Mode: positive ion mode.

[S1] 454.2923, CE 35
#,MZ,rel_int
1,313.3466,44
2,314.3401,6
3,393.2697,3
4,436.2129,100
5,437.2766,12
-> Best ion formula, uncertain: C21H45NO7P+. This scan alone may not settle the call. Much of the strong signal is not assigned to this ion. Retention 5017 s.

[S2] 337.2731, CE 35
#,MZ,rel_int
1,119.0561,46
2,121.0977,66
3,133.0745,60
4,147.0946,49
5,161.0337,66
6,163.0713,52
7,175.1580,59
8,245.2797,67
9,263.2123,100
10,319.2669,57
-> Best ion formula, uncertain: C21H37O3+. This scan alone may not settle the call. Much of the strong signal is not assigned to this ion. Retention 5018 s.

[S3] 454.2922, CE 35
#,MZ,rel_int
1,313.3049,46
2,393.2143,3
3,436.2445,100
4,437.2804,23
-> Best ion formula, uncertain: C21H45NO7P+. This scan alone may not settle the call. Much of the strong signal is not assigned to this ion. Retention 5021 s.

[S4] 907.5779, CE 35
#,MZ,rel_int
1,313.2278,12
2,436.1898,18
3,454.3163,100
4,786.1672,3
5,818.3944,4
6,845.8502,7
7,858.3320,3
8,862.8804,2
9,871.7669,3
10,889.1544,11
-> A weak lead: LPE 16:0, C21H44NO7P, [2M+H]+. This ion alone may not settle the call. Retention 5022 s.

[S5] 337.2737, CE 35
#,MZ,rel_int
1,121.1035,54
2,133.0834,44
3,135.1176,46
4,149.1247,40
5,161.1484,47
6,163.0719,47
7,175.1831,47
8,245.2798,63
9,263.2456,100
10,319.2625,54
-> Neutral losses: H2O to 319.2625. Best ion formula, uncertain: C21H37O3+. Much of the strong signal is not assigned to this ion. Retention 5022 s.

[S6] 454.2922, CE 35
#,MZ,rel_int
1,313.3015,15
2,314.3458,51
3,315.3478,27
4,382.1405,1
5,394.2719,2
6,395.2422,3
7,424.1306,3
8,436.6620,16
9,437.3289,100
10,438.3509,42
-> Best ion formula, uncertain: C21H45NO7P+. This scan alone may not settle the call. Much of the strong signal is not assigned to this ion. Retention 5025 s.

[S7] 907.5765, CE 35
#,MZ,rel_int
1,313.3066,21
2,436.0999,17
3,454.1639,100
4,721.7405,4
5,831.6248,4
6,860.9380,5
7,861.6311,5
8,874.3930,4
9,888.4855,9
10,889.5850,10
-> Best ion formula, uncertain: C42H89N2O14P2+. This ion alone may not settle the call. Retention 5029 s.

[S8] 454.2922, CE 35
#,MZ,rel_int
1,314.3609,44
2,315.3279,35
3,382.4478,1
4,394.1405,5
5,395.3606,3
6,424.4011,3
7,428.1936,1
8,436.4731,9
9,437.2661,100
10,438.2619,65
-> Neutral losses: NH3 to 437.2661. Best ion formula, uncertain: C21H45NO7P+. This scan alone may not settle the call. Retention 5030 s.

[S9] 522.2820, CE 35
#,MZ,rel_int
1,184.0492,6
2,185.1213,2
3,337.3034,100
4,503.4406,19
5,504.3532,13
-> Candidate ion formulas, none certain: C24H45NO9P+ (57% of fragment height). Retention 5033 s.

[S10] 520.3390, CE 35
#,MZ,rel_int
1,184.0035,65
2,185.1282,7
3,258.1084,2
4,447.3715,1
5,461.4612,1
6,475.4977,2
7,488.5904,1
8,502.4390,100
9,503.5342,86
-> Best ion formula, uncertain: C26H51NO7P+. This scan alone may not settle the call. Much of the strong signal is not assigned to this ion. Retention 5034 s.

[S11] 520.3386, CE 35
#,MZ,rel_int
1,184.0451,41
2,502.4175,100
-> Best ion formula, uncertain: C26H51NO7P+. This scan alone may not settle the call. Much of the strong signal is not assigned to this ion. Retention 5038 s.

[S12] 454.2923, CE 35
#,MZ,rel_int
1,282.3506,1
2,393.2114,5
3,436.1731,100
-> Best ion formula, uncertain: C21H45NO7P+. Much of the strong signal is not assigned to this ion. Retention 5043 s.

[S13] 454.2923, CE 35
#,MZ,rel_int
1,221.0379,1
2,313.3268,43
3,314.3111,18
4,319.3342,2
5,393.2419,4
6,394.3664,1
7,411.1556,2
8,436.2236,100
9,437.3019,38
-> Best ion formula, uncertain: C21H45NO7P+. Much of the strong signal is not assigned to this ion. Retention 5044 s.

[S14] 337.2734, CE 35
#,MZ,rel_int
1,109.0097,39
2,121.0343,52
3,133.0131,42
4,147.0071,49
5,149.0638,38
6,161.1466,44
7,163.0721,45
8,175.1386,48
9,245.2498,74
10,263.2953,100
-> Best ion formula, uncertain: C21H37O3+. This scan alone may not settle the call. Much of the strong signal is not assigned to this ion. Retention 5049 s.

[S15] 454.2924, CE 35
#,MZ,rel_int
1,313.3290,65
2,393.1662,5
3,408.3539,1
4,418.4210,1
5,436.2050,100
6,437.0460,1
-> Best ion formula, uncertain: C21H45NO7P+. This scan alone may not settle the call. Much of the strong signal is not assigned to this ion. Retention 5049 s.

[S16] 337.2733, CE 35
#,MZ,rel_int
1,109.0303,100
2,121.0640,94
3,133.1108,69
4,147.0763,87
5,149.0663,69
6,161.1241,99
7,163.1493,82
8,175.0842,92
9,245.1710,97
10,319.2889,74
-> Best ion formula, uncertain: C21H37O3+. Much of the strong signal is not assigned to this ion. Retention 5057 s.

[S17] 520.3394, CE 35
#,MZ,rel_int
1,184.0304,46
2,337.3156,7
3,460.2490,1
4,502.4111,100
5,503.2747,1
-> Best ion formula, uncertain: C26H51NO7P+. Much of the strong signal is not assigned to this ion. Retention 5061 s.

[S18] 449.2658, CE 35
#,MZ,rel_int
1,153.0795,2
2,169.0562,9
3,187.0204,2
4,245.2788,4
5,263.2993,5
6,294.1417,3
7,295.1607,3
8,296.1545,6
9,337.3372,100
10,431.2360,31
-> Best ion formula, uncertain: C22H42O7P+. This scan alone may not settle the call. Much of the strong signal is not assigned to this ion. Retention 5076 s.

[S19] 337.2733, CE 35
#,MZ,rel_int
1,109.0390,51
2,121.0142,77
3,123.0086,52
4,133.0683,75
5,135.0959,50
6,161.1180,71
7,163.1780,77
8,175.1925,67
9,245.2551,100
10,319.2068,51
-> Best ion formula, uncertain: C21H37O3+. This scan alone may not settle the call. Much of the strong signal is not assigned to this ion. Retention 5081 s.

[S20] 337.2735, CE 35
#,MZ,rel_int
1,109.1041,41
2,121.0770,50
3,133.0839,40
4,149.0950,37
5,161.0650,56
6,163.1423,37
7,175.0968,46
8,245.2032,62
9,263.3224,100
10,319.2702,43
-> Best ion formula, uncertain: C21H37O3+. Much of the strong signal is not assigned to this ion. Retention 5083 s.

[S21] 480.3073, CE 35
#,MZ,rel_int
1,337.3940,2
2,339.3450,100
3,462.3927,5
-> Best ion formula, uncertain: C23H47NO7P+. This scan alone may not settle the call. Retention 5084 s.

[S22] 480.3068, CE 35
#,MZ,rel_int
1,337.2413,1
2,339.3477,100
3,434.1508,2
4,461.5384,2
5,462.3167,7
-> Best ion formula, uncertain: C23H47NO7P+. This scan alone may not settle the call. Retention 5086 s.

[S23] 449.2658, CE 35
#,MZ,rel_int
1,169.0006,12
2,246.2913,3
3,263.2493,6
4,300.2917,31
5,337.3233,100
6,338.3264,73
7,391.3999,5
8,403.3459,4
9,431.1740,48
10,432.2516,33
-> Best ion formula, uncertain: C22H42O7P+. This scan alone may not settle the call. Much of the strong signal is not assigned to this ion. Retention 5087 s.

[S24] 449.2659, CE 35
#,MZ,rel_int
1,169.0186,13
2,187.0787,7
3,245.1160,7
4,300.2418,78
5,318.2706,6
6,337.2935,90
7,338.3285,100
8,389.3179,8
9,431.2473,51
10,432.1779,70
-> Best ion formula, uncertain: C22H42O7P+. This scan alone may not settle the call. Much of the strong signal is not assigned to this ion. Retention 5090 s.

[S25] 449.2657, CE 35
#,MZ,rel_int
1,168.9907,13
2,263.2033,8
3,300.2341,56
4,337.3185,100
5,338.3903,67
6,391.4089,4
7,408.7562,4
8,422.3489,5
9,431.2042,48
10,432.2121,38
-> Best ion formula, uncertain: C22H42O7P+. This scan alone may not settle the call. Much of the strong signal is not assigned to this ion. Retention 5096 s.

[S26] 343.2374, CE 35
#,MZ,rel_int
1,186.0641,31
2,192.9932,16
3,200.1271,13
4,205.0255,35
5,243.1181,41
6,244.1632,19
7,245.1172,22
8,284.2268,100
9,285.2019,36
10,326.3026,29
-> Unassigned. Retention 5099 s.

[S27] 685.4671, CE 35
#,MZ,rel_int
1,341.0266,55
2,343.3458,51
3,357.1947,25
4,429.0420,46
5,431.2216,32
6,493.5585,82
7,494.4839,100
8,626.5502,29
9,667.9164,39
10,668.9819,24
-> Candidate ion formulas, none certain: C35H71KN2O6P+ (55% of fragment height). Retention 5109 s.

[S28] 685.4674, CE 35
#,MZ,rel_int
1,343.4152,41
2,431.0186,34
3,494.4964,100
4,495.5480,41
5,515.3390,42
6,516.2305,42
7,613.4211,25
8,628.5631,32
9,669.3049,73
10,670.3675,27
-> Best ion formula, uncertain: C41H65O8+. Much of the strong signal is not assigned to this ion. Retention 5111 s.

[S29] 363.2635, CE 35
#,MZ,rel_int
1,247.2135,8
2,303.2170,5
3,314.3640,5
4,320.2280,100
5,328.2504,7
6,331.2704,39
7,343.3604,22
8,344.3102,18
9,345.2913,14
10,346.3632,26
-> Best ion formula, uncertain: C21H35N2O3+. This scan alone may not settle the call. Much of the strong signal is not assigned to this ion. Retention 5116 s.

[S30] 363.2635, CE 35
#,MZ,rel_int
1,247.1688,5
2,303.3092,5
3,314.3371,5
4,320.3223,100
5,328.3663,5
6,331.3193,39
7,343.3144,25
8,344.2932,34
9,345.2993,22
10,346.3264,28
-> Best ion formula, uncertain: C21H35N2O3+. This scan alone may not settle the call. Much of the strong signal is not assigned to this ion. Retention 5120 s.

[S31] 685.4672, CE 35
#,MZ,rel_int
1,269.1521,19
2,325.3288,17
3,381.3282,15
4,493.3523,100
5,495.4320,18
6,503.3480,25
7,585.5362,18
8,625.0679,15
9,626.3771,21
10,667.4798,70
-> Best ion formula, uncertain: C41H65O8+. This scan alone may not settle the call. Much of the strong signal is not assigned to this ion. Retention 5129 s.

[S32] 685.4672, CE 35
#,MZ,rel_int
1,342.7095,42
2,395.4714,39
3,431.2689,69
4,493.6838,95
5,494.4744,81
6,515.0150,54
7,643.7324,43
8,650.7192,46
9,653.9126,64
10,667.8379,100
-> Best ion formula, uncertain: C41H65O8+. Much of the strong signal is not assigned to this ion. Retention 5130 s.

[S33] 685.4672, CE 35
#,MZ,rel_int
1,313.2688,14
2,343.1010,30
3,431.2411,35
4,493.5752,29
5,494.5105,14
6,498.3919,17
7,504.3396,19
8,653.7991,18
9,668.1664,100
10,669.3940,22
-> Best ion formula, uncertain: C41H65O8+. This scan alone may not settle the call. Much of the strong signal is not assigned to this ion. Retention 5132 s.

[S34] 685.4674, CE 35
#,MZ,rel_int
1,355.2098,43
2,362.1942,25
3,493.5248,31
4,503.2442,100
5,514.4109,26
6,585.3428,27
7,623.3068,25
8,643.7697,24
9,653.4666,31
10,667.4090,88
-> Best ion formula, uncertain: C41H65O8+. Much of the strong signal is not assigned to this ion. Retention 5135 s.

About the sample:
Listed for the study as a whole: Petroselinum crispum, blank sample
Acquired on: LTQ-FT (Thermo Fisher Scientific)
This injection: cultivar: Paramount; organism: Petroselinum crispum; treatment: cultivation shelf grown
Title: LC-MS analysis of parsley
Repository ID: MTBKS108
